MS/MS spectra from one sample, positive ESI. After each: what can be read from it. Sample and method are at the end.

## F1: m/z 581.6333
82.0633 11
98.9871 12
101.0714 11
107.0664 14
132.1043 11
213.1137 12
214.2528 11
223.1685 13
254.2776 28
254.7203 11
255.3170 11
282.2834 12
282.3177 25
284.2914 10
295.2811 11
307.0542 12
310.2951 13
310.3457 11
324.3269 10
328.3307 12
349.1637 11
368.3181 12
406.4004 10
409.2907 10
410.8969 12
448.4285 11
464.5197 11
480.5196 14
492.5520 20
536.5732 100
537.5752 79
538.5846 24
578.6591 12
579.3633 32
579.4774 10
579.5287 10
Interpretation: Losses from the precursor: C2H7N to 536.5732. Small ions: 101.0714 C4H9N2O+. Retention 775 s.

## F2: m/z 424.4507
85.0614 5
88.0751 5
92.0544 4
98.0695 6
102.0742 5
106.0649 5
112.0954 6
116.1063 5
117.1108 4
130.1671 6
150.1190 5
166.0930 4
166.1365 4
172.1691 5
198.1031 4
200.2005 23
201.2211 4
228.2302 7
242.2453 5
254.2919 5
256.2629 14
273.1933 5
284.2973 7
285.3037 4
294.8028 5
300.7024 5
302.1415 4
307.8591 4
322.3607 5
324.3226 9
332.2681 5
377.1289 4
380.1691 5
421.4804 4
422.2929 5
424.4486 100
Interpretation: Tentative composition C28H58NO+. Retention 773 s.

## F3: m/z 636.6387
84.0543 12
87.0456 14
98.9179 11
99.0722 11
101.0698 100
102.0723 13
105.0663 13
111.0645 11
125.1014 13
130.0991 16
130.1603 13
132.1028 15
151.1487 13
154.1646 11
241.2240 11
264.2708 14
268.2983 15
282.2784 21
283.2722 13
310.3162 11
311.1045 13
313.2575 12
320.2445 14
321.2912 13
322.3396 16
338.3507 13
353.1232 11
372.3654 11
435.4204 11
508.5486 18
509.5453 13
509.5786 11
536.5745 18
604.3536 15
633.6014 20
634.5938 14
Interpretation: Small ions: 151.1487 C11H19+, 101.0698 C4H9N2O+. Retention 787 s.

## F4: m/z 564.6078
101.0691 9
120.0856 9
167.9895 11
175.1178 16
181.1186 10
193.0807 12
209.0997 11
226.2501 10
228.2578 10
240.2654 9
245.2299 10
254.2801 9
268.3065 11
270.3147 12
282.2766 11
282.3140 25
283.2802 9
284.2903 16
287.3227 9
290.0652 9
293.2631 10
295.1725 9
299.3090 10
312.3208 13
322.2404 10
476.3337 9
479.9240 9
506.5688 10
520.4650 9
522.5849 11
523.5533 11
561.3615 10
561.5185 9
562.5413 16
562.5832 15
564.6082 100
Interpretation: Tentative composition C38H78NO+. Retention 766 s.

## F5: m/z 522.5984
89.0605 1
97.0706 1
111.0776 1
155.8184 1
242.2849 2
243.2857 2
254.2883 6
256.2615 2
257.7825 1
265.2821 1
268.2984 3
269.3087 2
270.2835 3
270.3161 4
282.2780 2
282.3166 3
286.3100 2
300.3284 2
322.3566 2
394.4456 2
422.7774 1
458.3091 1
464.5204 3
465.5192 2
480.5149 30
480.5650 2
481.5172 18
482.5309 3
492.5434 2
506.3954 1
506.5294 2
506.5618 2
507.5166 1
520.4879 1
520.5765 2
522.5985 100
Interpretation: Tentative composition C36H76N+. Retention 764 s.

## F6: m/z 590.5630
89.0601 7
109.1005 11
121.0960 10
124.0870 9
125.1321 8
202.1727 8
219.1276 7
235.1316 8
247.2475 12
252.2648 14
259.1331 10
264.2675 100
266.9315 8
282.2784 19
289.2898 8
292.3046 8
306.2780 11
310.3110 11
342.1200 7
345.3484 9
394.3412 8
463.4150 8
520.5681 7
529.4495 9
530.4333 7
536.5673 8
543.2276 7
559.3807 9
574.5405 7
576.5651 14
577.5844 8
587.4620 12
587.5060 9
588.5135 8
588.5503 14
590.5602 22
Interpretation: Small ions: 125.1321 C9H17+, 121.0960 C4H13N2O2+, 109.1005 C8H13+, 89.0601 C4H9O2+. Retention 775 s.

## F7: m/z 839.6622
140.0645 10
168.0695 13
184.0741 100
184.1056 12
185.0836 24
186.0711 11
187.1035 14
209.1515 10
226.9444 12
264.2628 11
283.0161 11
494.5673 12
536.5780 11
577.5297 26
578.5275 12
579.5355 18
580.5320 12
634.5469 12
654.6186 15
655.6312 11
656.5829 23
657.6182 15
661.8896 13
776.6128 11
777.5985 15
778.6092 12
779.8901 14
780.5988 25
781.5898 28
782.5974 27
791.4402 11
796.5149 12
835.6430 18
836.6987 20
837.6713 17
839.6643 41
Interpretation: Tentatively the lipid PC O-40:5 (C48H88NO7P, [M+NH4]+). (p = 0.58). Retention 794 s.
Peak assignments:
- m/z 494.5673 C34H72N+
- m/z 536.5780 C36H74NO+
- m/z 578.5275 C33H73NO4P+
- m/z 654.6186 C44H80NO2+
- m/z 777.5985 C46H84NO6P+•
- m/z 778.6092 C46H85NO6P+ (loss of C2H7NO)
- m/z 780.5988 C46H85O7P+•
- m/z 781.5898 C44H82N2O7P+ (loss of C4H10)
- m/z 782.5974 C44H83N2O7P+•
- m/z 839.6643 C48H92N2O7P+ (precursor)

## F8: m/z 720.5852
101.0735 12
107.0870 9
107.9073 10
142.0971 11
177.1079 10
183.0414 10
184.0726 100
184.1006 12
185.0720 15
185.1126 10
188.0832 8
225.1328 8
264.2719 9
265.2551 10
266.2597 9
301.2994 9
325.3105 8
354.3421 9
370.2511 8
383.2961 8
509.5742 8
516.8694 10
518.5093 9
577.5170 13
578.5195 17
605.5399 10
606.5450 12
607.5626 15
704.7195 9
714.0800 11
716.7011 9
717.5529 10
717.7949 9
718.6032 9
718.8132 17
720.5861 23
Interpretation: Tentative composition C40H83NO7P+. This scan alone may not settle the call. (p = 0.82). Retention 772 s.
Peak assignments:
- m/z 183.0414 C5H12O5P+
- m/z 325.3105 C21H41O2+
- m/z 383.2961 C26H39O2+
- m/z 577.5170 C37H69O4+
- m/z 606.5450 C38H72NO4+
- m/z 607.5626 C39H75O4+
- m/z 720.5861 C40H83NO7P+ (precursor)

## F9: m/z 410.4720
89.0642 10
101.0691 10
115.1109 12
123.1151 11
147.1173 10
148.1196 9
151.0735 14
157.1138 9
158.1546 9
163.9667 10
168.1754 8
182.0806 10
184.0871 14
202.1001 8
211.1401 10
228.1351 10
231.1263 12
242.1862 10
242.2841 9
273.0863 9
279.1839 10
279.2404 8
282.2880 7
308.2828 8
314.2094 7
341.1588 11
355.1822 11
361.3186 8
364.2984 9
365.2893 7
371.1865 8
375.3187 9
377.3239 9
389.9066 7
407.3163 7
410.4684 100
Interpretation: Tentative composition C28H60N+. Retention 778 s.

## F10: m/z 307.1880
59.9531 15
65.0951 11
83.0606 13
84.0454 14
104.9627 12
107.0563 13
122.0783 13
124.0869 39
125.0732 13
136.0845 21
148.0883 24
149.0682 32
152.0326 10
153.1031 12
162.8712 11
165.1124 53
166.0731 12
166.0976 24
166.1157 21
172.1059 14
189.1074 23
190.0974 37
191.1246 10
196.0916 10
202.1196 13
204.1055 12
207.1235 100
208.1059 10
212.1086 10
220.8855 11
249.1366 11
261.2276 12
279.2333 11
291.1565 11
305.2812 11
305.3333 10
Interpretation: Small ions: 83.0606 C4H7N2+. Retention 795 s.

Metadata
Study organism: Pseudomonas aeruginosa group
Mass spectrometer: maXis
This injection: material: sputum culture in artificial CF medium; health: cystic fibrosis; setting: pH 6.5
Data set: WinCF pH Experiments
